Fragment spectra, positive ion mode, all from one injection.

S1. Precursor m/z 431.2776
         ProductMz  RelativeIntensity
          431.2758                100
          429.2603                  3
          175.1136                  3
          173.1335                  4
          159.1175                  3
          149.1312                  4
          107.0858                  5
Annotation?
Tentative composition C24H40NaO5+. Eluted at 342 s.

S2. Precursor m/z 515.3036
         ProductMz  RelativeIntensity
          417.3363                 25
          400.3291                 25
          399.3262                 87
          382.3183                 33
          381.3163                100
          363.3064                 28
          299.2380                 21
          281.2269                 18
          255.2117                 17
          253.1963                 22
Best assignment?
Likely 5b-Cyprinol sulfate, CC(CCCC(CO)COS(=O)(=O)O)C1CCC2C3C(O)CC4CC(O)CCC4(C)C3CC(O)C12C or a close isomer (C27H48O8S, [M+H-H2O]+). Class: Steroids and steroid derivatives. Confidence 0.80. Eluted at 346 s.
Peaks: 253.1963 C19H25+; 255.2117 C19H27+; 281.2269 C21H29+; 299.2380 C21H31O+; 363.3064 C24H43S+; 381.3163 C24H45OS+; 399.3262 C24H47O2S+; 417.3363 C27H45O3+ loss of H2O4S
Candidates for C27H48O8S [M+H-H2O]+, with the chance of each: 5b-Cyprinol sulfate, CC(CCCC(CO)COS(=O)(=O)O)C1CCC2C3C(O)CC4CC(O)CCC4(C)C3CC(O)C12C, p=0.15; CC(CCCC(CO)CO)C1CCC2C3C(O)CC4CC(OS(=O)(=O)O)CCC4(C)C3CC(O)C12C, p=0.04; none of these, p=0.81

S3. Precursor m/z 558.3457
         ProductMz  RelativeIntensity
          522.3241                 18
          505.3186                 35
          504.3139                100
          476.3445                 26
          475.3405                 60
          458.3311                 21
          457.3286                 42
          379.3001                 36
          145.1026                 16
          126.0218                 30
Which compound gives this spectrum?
Tentatively CC(CCCC(C)C1CCC2C3C(O)CC4CC(O)CCC4(C)C3CC(O)C12C)C(=O)NCCS(=O)(=O)O or a related isomer (C29H51NO7S, [M+H]+). Class: Steroids and steroid derivatives. Confidence 0.51. Eluted at 343 s.
Peaks: 126.0218 C2H8NO3S+; 379.3001 C27H39O+; 457.3286 C29H45O4+; 475.3405 C29H47O5+ loss of H5NO2S; 504.3139 C29H46NO4S+ loss of 3 H2O; 522.3241 C29H48NO5S+ loss of 2 H2O
Candidates for C29H51NO7S [M+H]+, with the chance of each: CC(CCCC(C)C1CCC2C3C(O)CC4CC(O)CCC4(C)C3CC(O)C12C)C(=O)NCCS(=O)(=O)O, p=0.39; none of these, p=0.61

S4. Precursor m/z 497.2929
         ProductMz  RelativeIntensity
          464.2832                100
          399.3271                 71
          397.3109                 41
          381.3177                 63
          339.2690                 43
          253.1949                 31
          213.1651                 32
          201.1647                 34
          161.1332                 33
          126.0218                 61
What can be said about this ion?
Tentative composition C27H45O6S+. Class: Steroids and steroid derivatives. A better scan would help confirm this. Confidence 0.87. Eluted at 343 s.
Peaks: 161.1332 C12H17+; 201.1647 C15H21+; 253.1949 C19H25+; 339.2690 C24H35O+; 381.3177 C24H45OS+; 399.3271 C27H43O2+ loss of H2O4S

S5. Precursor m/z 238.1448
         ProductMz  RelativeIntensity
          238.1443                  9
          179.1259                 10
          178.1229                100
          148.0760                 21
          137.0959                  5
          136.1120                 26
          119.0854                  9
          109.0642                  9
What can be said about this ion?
Likely formula C13H19NO3 ([M+H]+, ion C13H20NO3+). Confidence 0.89. Eluted at 336 s.
Peaks: 109.0642 C7H9O+; 119.0854 C9H11+; 136.1120 C9H14N+; 137.0959 C9H13O+; 148.0760 C9H10NO+ loss of C4H10O2; 178.1229 C11H16NO+ loss of C2H4O2; 238.1443 C13H20NO3+ (precursor)

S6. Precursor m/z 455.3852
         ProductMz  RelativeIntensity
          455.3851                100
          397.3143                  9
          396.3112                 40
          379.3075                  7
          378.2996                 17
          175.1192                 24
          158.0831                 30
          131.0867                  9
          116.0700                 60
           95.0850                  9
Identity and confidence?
Likely formula C26H50N2O4 ([M+H]+, ion C26H51N2O4+). A better scan would help confirm this. Confidence 0.74. Eluted at 354 s.
Peaks: 95.0850 C7H11+; 116.0700 C5H10NO2+; 158.0831 C10H10N2+•; 378.2996 C23H40NO3+ loss of C3H11NO; 379.3075 C23H41NO3+•; 396.3112 C23H42NO4+ loss of C3H9N; 455.3851 C26H51N2O4+ (precursor)
Candidates for C26H50N2O4 [M+H]+, with the chance of each: 6-amino-2-[[(Z)-11-nonoxyundec-8-enoyl]amino]hexanoic acid, CCCCCCCCCOCCC=CCCCCCCC(=O)NC(CCCCN)C(=O)O, p=0.25; 6-(dodecanoylamino)-2-(octanoylamino)hexanoic acid, CCCCCCCCCCCC(=O)NCCCCC(NC(=O)CCCCCCC)C(=O)O, p=0.18; 6-(dodecanoylamino)-2-(2-ethylhexanoylamino)hexanoic acid, CCCCCCCCCCCC(=O)NCCCCC(NC(=O)C(CC)CCCC)C(=O)O, p=0.07; none of these, p=0.50

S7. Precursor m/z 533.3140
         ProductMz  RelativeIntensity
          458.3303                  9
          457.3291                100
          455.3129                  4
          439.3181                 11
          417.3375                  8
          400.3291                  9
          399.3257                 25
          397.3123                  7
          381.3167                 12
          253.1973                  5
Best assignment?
Ion formula C27H49O8S+; adduct and structure open. Much of the strong signal is not assigned to this ion. Eluted at 347 s.

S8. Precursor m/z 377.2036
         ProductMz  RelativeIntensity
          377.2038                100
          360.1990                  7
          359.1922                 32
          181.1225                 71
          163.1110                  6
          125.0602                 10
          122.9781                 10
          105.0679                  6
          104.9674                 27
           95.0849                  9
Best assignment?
Losses from the precursor: H2O to 359.1922. Fragments with one fitting formula: 125.0602 C7H9O2+, 95.0849 C7H11+. No confident formula. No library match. Eluted at 330 s.

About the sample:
Organism or sample type: Kyphosus hawaiiensis
Instrument: maXis
Preparation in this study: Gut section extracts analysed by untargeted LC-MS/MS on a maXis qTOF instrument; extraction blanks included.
Setting: farmed
Material: gut (foregut or midgut)
Treatment: Gracilaria diet
Data set: Kyphosid gut samples from Kona monodiet trials Feb 2020
Tags: fish, seaweed, digestion, metabolomics
MassIVE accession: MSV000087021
